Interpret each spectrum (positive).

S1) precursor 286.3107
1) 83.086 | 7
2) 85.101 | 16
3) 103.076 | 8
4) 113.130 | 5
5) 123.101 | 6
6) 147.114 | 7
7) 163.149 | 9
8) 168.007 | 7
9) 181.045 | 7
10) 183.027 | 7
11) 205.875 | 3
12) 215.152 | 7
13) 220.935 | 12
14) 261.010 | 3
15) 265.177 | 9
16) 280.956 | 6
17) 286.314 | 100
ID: Ion formula probably C18H40NO+. This scan alone may not settle the call. RT = 9.8 min

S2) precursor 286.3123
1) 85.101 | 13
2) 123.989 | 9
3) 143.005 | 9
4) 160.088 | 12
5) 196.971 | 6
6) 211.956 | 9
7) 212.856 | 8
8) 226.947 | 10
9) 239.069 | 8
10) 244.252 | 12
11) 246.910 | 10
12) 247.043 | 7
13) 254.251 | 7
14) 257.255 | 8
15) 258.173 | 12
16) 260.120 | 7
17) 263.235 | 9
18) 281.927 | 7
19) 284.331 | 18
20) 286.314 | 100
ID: Ion formula probably C18H40NO+. This scan alone may not settle the call. RT = 9.3 min

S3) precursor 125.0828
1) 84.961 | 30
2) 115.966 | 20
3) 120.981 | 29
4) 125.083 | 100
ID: Ion formula probably C5H9N4+. This scan alone may not settle the call. RT = 9.8 min

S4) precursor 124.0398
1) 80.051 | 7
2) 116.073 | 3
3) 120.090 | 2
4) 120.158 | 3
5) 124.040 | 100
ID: Tentatively nicotinic acid, O=C(O)c1cccnc1 (C6H5NO2, [M+H]+). RT = 9.6 min

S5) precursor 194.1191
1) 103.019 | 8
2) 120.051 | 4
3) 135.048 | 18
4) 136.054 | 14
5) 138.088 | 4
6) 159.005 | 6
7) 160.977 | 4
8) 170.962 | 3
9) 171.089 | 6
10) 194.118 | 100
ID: The ion is C11H16NO2+. This scan alone may not settle the call. RT = 10.4 min

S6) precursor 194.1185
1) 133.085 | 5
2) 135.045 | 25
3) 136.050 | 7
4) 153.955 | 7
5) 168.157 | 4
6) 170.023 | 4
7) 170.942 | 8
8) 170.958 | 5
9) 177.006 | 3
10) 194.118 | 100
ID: The ion is C11H16NO2+. This scan alone may not settle the call. RT = 9.3 min

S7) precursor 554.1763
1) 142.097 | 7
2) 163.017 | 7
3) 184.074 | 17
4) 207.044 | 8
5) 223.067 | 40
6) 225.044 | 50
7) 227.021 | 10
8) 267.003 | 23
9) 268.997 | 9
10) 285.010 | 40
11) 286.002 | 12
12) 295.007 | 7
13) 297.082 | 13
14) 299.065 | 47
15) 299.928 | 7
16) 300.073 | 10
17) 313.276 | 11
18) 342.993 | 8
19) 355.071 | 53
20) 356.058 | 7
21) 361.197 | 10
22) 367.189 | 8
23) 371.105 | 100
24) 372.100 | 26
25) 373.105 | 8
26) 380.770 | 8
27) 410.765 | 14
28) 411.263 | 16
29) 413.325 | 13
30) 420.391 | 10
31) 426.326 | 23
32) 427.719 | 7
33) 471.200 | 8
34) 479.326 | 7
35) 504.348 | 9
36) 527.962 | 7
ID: Likely siloxane background ion. This scan alone may not settle the call. RT = 10.5 min

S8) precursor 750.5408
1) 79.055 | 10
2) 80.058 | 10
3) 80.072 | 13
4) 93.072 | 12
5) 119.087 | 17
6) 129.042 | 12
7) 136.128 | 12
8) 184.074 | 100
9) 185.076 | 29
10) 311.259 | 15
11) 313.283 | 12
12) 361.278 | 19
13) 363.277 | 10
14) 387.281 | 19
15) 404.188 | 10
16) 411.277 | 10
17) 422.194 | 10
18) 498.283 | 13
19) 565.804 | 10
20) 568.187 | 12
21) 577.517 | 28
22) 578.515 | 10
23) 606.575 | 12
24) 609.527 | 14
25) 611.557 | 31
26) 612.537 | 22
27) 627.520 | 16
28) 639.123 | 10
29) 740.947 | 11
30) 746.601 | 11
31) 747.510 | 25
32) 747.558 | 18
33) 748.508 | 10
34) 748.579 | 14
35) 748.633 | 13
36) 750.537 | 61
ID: Ion formula probably C43H77NO7P+. RT = 10.1 min.
Peaks:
- m/z 79.055 C6H7+
- m/z 119.087 C9H11+
- m/z 311.259 C19H35O3+
- m/z 578.515 C36H68NO4+
- m/z 609.527 C41H69O3+
- m/z 612.537 C40H70NO3+
- m/z 750.537 precursor

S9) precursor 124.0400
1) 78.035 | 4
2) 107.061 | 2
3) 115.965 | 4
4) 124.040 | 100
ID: The ion is C6H6NO2+. This scan alone may not settle the call. RT = 10.2 min

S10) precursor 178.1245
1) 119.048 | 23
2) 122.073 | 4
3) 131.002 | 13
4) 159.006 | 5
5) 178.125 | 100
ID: Ion formula probably C11H16NO+. RT = 9.9 min.
Peaks:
- m/z 119.048 C8H7O+
- m/z 178.125 precursor

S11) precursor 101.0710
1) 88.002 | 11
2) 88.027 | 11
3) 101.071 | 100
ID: Ion formula probably C4H9N2O+. RT = 10.2 min

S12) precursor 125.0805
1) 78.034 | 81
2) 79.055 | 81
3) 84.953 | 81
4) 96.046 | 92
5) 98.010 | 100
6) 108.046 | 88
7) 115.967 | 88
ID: Likely inorganic or metal-containing ion. This scan alone may not settle the call. RT = 9.8 min

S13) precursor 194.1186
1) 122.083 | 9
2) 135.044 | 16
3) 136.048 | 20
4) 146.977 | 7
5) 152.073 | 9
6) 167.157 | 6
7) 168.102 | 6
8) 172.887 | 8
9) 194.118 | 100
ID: The ion is C11H16NO2+. This scan alone may not settle the call. RT = 9.9 min

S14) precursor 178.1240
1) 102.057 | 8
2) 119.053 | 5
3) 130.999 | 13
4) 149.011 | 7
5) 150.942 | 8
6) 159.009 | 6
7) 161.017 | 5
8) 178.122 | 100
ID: The ion is C11H16NO+. This scan alone may not settle the call. RT = 9.3 min

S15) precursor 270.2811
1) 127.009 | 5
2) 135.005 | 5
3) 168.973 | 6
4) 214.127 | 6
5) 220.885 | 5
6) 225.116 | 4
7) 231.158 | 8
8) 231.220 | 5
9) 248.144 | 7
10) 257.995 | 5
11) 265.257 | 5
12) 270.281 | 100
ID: Ion formula probably C17H36NO+. This scan alone may not settle the call. RT = 10.3 min

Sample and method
Instrument: maXis
Run type: blank
Method: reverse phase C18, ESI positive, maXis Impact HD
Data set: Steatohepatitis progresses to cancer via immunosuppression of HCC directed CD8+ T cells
